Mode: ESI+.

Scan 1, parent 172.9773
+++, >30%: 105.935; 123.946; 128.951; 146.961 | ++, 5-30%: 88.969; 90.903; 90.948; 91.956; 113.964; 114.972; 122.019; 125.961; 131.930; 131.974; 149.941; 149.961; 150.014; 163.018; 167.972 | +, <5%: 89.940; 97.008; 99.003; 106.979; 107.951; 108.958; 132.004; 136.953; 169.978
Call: Likely inorganic or metal-containing ion. Estimated probability 0.80. RT 0.8 min.

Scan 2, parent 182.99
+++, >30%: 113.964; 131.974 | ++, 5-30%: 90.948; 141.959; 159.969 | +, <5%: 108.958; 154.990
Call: Likely inorganic or metal-containing ion. Estimated probability 0.80. RT 0.8 min.

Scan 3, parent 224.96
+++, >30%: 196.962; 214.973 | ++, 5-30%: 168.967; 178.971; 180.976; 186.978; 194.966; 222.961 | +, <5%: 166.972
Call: Likely inorganic or metal-containing ion. Estimated probability 0.80. RT 0.8 min.

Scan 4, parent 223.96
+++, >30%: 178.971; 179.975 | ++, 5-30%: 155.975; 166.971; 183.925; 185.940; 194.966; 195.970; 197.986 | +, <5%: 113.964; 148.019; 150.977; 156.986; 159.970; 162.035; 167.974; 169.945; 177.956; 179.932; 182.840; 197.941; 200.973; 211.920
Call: Likely inorganic or metal-containing ion. Estimated probability 0.80. RT 0.8 min.

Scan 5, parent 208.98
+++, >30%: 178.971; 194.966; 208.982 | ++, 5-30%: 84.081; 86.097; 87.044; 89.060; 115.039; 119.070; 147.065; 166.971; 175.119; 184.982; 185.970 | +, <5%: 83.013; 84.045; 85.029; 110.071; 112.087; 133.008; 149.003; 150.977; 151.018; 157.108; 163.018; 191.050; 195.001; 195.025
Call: Likely inorganic or metal-containing ion. A better scan would help confirm this. Estimated probability 0.78. RT 0.8 min.

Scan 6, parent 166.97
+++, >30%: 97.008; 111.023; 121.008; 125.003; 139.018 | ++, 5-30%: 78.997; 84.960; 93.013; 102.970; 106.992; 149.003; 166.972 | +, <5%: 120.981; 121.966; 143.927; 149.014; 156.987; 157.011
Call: Likely inorganic or metal-containing ion. A better scan would help confirm this. Estimated probability 0.78. RT 0.8 min.

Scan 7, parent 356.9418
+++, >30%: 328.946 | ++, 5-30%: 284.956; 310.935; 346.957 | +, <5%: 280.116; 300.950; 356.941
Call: Likely inorganic or metal-containing ion. Estimated probability 0.80. RT 0.9 min.

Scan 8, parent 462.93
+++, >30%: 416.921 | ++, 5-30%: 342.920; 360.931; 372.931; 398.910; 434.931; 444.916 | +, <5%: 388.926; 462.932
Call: Likely inorganic or metal-containing ion. Estimated probability 0.80. RT 0.8 min.

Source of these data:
Organism listed for the study: Pseudonitzschia
Mass spectrometer: Q-Exactive
Material: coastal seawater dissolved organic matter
Extract: unfiltered
Setting: coastal seawater site
Title: Pseudonitzschia Metabolomes
